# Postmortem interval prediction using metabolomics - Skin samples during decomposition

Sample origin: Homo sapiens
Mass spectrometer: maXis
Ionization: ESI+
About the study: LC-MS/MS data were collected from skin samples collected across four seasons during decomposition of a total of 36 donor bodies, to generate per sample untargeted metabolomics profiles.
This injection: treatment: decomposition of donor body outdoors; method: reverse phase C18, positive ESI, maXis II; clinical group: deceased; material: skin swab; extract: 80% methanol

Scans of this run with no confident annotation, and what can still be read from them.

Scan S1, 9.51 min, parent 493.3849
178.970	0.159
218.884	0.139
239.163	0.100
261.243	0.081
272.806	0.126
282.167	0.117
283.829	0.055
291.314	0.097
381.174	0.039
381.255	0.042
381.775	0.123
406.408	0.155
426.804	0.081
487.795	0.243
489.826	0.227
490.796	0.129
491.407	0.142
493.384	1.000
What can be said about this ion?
Ion formula probably C28H54NaO5+. This scan alone may not settle the call. Some main peaks are unassigned, so the spectrum may be mixed.

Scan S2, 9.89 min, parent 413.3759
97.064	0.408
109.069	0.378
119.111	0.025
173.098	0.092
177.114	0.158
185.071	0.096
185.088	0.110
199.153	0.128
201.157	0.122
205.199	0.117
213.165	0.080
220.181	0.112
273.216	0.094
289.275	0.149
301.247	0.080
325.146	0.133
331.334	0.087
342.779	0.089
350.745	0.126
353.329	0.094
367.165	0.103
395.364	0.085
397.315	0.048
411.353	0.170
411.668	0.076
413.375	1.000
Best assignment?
Neutral losses: H2O to 395.364. Ion formula probably C29H49O+. This scan alone may not settle the call. Some main peaks are unassigned, so the spectrum may be mixed.

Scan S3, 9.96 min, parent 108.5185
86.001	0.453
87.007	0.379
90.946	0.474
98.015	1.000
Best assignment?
Likely inorganic or metal-containing ion. This scan alone may not settle the call.

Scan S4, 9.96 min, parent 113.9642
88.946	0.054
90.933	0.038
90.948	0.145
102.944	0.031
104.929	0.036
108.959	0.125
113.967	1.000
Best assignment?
Likely inorganic or metal-containing ion.

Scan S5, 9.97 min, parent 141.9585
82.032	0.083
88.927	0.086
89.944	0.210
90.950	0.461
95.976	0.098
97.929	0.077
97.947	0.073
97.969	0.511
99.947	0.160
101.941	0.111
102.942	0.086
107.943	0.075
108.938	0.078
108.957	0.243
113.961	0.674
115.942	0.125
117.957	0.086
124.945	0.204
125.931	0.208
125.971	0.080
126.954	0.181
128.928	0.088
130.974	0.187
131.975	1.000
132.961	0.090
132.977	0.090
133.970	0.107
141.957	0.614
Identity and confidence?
Likely inorganic or metal-containing ion. This scan alone may not settle the call.

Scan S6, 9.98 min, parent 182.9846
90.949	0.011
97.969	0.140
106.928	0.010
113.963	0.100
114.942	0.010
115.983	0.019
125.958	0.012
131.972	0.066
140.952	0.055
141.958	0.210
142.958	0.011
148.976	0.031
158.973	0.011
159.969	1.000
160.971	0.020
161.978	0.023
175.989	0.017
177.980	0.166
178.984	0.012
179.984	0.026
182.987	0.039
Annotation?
Likely inorganic or metal-containing ion.
